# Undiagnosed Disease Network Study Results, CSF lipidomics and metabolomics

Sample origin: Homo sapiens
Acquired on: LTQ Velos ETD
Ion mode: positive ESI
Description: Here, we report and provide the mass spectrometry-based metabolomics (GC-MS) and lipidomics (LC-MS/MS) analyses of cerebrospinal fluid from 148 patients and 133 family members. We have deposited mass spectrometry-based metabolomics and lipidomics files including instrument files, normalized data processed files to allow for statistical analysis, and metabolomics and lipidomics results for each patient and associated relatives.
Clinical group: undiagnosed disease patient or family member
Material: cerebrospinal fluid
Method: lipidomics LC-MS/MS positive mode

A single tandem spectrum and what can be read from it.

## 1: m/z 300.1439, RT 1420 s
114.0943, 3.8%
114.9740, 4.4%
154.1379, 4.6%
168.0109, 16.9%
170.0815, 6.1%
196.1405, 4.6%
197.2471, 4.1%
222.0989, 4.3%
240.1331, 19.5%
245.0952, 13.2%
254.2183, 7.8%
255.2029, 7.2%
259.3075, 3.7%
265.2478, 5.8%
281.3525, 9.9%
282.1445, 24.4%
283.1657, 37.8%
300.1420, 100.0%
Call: Fragments with one fitting formula: 170.0815 C8H12NO3+. Formula: undetermined. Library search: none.
